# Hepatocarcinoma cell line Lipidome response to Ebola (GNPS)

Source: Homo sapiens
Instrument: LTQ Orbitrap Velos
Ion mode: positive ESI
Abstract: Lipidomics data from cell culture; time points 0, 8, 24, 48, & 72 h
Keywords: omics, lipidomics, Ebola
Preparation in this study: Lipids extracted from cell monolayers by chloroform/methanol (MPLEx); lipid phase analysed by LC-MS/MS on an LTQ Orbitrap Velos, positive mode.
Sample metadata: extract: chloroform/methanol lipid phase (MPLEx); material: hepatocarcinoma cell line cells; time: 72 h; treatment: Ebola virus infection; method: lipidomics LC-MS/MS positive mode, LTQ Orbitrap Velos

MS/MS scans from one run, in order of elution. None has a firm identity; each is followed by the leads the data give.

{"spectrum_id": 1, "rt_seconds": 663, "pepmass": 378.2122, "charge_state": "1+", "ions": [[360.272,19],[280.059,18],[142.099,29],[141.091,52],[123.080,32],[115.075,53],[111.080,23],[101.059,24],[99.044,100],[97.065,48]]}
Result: Best ion formula, uncertain: C17H32NO8+. This spectrum alone may not be enough to confirm it.
Peak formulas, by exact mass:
97.065: C6H9O+
99.044: C5H7O2+
101.059: C5H9O2+
111.080: C7H11O+
115.075: C6H11O2+
123.080: C8H11O+
141.091: C8H13O2+

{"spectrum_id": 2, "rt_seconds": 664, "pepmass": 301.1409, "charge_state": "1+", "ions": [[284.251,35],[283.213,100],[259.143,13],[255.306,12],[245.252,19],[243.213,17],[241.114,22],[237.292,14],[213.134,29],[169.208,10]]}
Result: Best ion formula, uncertain: C16H22NaO4+. A better scan would help confirm this. Much of the strong signal is not assigned to this ion.

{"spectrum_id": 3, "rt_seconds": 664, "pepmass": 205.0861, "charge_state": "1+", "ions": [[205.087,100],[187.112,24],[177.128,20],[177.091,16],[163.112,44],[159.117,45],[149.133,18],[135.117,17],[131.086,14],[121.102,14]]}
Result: Best ion formula, uncertain: C12H13O3+. A better scan would help confirm this.

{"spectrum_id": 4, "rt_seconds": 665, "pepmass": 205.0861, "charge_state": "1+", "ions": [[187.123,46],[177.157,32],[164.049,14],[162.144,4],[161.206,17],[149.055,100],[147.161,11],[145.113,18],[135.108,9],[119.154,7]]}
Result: Best ion formula, uncertain: C12H13O3+. A better scan would help confirm this. Much of the strong signal is not assigned to this ion.

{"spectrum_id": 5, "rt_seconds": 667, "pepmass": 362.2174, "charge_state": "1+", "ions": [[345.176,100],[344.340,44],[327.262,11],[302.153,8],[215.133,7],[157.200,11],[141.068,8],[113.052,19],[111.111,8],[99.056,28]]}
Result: Ion formula C17H32NO7+; adduct and structure open. A better scan would help confirm this.

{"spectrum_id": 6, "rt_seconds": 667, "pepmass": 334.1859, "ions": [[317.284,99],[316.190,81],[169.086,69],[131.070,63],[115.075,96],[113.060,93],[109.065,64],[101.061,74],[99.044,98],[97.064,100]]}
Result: C15H28NO7+; most likely C15H24O7 as [M+NH4]+. No structure assigned. A better scan would help confirm this.
Peak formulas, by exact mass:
97.064: C6H9O+
99.044: C5H7O2+
101.061: C5H9O2+
109.065: C7H9O+
113.060: C6H9O2+
115.075: C6H11O2+
131.070: C6H11O3+
169.086: C9H13O3+

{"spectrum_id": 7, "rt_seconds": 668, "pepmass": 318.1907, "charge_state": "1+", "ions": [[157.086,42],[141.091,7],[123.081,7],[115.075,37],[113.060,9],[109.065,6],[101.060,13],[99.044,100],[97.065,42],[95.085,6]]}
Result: C15H28NO6+; most likely C15H24O6 as [M+NH4]+. No structure assigned.
Ranked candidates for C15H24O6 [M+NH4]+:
CC=COC1C(C2COC(C)(C)O2)OC2OC(C)(C)OC21 11%
none of these 89%
Peak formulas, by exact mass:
95.085: C7H11+
97.065: C6H9O+
99.044: C5H7O2+
101.060: C5H9O2+
109.065: C7H9O+
113.060: C6H9O2+
115.075: C6H11O2+
123.081: C8H11O+
141.091: C8H13O2+
157.086: C8H13O3+

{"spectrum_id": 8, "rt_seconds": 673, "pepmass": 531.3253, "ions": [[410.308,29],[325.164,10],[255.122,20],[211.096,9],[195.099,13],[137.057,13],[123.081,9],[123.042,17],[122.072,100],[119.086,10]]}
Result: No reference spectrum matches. No formula scored well. By mass alone: 123.081 C8H11O+, 122.072 C6H8N3+, 119.086 C9H11+.

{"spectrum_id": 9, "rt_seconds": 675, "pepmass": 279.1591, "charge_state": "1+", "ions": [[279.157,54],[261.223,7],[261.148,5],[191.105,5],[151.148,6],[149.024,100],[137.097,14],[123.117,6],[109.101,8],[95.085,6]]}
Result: C16H23O4+; most likely C16H22O4 as [M+H]+. No structure assigned. Likely class: Benzene and substituted derivatives.
Ranked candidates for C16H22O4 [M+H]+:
Dibutyl phthalate, CCCCOC(=O)c1ccccc1C(=O)OCCCC 30%
Diisobutyl phthalate, CC(C)COC(=O)c1ccccc1C(=O)OCC(C)C 7%
MEHP, CCCCC(CC)COC(=O)c1ccccc1C(=O)O 5%
none of these 58%
Peak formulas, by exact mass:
95.085: C7H11+
109.101: C8H13+
123.117: C9H15+
137.097: C9H13O+
149.024: C8H5O3+
151.148: C11H19+
279.157: C16H23O4+ (precursor)

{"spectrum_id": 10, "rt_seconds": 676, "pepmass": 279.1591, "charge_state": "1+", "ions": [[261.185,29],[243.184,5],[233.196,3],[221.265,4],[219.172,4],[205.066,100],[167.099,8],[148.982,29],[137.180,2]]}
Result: Ion formula C16H23O4+; adduct and structure open. A better scan would help confirm this. Much of the strong signal is not assigned to this ion.

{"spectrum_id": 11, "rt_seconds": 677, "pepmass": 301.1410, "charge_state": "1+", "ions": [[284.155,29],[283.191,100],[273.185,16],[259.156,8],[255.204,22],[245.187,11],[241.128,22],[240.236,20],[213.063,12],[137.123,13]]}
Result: Best ion formula, uncertain: C16H22NaO4+. A better scan would help confirm this. Much of the strong signal is not assigned to this ion.

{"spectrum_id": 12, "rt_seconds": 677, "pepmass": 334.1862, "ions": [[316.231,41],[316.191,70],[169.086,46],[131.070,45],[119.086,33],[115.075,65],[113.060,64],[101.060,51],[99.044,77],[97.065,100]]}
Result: Best ion formula, uncertain: C15H28NO7+. A better scan would help confirm this.
Peak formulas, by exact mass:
97.065: C6H9O+
99.044: C5H7O2+
101.060: C5H9O2+
113.060: C6H9O2+
115.075: C6H11O2+
119.086: C9H11+
131.070: C6H11O3+
169.086: C9H13O3+

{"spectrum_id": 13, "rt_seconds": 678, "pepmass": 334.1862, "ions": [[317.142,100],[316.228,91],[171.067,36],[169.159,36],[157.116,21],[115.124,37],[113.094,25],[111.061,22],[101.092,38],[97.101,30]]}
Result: Best ion formula, uncertain: C15H28NO7+. A better scan would help confirm this. Much of the strong signal is not assigned to this ion.

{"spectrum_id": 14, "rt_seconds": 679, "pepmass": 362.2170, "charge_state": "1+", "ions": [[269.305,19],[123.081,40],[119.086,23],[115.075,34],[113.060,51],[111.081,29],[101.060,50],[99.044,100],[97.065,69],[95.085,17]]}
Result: C17H32NO7+; most likely C17H28O7 as [M+NH4]+. No structure assigned.
Peak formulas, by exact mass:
95.085: C7H11+
97.065: C6H9O+
99.044: C5H7O2+
101.060: C5H9O2+
111.081: C7H11O+
113.060: C6H9O2+
115.075: C6H11O2+
119.086: C9H11+
123.081: C8H11O+

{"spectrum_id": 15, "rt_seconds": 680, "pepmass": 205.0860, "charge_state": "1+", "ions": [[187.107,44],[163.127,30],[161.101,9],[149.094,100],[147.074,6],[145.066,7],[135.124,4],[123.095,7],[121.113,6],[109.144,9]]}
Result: Best ion formula, uncertain: C12H13O3+. A better scan would help confirm this. Much of the strong signal is not assigned to this ion.

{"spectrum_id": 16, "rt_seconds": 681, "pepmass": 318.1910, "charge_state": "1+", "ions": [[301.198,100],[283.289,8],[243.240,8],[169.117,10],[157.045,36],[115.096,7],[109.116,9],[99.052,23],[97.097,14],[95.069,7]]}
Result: Ion formula C15H28NO6+; adduct and structure open. A better scan would help confirm this. Much of the strong signal is not assigned to this ion.

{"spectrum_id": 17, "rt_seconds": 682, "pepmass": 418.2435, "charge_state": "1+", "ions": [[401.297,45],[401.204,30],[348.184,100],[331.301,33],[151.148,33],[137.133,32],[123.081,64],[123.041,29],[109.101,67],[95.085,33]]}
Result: Best ion formula, uncertain: C20H36NO8+. A better scan would help confirm this.

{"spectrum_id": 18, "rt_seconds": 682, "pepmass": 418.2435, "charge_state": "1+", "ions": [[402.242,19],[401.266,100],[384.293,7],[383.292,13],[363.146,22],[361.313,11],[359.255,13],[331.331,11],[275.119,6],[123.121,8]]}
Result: Best ion formula, uncertain: C20H36NO8+. A better scan would help confirm this. Much of the strong signal is not assigned to this ion.

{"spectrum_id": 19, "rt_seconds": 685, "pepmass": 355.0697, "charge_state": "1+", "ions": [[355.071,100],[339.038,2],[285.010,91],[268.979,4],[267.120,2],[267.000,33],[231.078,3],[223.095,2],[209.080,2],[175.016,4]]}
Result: Reads as siloxane background ion.

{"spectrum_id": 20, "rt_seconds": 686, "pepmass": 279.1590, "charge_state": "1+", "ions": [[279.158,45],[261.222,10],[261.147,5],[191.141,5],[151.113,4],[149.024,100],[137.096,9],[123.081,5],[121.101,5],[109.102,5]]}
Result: C16H23O4+; most likely C16H22O4 as [M+H]+. No structure assigned. Likely class: Benzene and substituted derivatives.
Ranked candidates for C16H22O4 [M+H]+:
Dibutyl phthalate, CCCCOC(=O)c1ccccc1C(=O)OCCCC 30%
MEHP, CCCCC(CC)COC(=O)c1ccccc1C(=O)O 10%
Octyl hydrogen phthalate, CCCCCCCCOC(=O)c1ccccc1C(=O)O 8%
Diisobutyl phthalate, CC(C)COC(=O)c1ccccc1C(=O)OCC(C)C 7%
2-octan-2-yloxycarbonylbenzoic acid, CCCCCCC(C)OC(=O)c1ccccc1C(=O)O 3%
none of these 42%
Peak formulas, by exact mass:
109.102: C8H13+
121.101: C9H13+
123.081: C8H11O+
137.096: C9H13O+
149.024: C8H5O3+
151.113: C10H15O+
279.158: C16H23O4+ (precursor)

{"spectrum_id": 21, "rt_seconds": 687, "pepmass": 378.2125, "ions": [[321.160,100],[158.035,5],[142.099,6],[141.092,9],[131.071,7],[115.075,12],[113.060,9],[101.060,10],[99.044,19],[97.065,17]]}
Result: Best ion formula, uncertain: C17H32NO8+. This spectrum alone may not be enough to confirm it.

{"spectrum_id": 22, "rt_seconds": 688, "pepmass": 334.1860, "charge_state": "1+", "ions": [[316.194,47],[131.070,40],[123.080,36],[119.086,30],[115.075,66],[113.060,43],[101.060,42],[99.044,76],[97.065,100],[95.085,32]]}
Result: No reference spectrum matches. Formula candidates: C15H28NO7+ 0.61. Assuming C15H28NO7+: fragments: 131.070 C6H11O3+, 123.080 C8H11O+, 119.086 C9H11+, 115.075 C6H11O2+, 113.060 C6H9O2+, 101.060 C5H9O2+, 99.044 C5H7O2+, 97.065 C6H9O+, 95.085 C7H11+.

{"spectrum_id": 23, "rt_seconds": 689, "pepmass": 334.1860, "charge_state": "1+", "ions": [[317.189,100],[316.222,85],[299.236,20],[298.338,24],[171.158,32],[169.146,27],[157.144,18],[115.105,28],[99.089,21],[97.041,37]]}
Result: Best ion formula, uncertain: C15H28NO7+. A better scan would help confirm this. Much of the strong signal is not assigned to this ion.

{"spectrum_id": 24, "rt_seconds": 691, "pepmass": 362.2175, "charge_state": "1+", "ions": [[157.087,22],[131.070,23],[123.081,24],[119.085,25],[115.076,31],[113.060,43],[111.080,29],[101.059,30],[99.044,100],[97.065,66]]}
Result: C17H32NO7+; most likely C17H28O7 as [M+NH4]+. No structure assigned.
Peak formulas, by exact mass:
97.065: C6H9O+
99.044: C5H7O2+
101.059: C5H9O2+
111.080: C7H11O+
113.060: C6H9O2+
115.076: C6H11O2+
119.085: C9H11+
123.081: C8H11O+
131.070: C6H11O3+
157.087: C8H13O3+

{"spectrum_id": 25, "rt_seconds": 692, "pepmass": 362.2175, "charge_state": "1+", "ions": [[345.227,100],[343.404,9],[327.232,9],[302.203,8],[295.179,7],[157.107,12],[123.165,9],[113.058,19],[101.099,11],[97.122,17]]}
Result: Ion formula C17H32NO7+; adduct and structure open. A better scan would help confirm this. Much of the strong signal is not assigned to this ion.

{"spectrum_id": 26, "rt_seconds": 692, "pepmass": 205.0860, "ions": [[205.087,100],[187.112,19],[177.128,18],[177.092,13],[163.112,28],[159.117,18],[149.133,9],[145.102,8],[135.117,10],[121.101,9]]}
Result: Best ion formula, uncertain: C12H13O3+. A better scan would help confirm this.

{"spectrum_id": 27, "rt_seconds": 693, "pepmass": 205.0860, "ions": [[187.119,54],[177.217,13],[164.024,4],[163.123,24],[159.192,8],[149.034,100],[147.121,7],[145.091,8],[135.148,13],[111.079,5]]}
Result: Best ion formula, uncertain: C12H13O3+. A better scan would help confirm this. Much of the strong signal is not assigned to this ion.

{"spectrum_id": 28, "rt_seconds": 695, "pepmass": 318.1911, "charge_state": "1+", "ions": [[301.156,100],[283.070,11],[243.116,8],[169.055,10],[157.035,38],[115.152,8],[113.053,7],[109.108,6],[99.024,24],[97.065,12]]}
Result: Ion formula C15H28NO6+; adduct and structure open. A better scan would help confirm this. Much of the strong signal is not assigned to this ion.

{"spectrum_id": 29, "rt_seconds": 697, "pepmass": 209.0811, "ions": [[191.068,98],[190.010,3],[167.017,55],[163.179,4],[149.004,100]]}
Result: Best ion formula, uncertain: C11H13O4+. A better scan would help confirm this. Much of the strong signal is not assigned to this ion.

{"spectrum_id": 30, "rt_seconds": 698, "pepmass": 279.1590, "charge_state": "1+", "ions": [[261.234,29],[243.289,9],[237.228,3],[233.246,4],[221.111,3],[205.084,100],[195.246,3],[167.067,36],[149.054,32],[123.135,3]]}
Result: Ion formula C16H23O4+; adduct and structure open. A better scan would help confirm this.
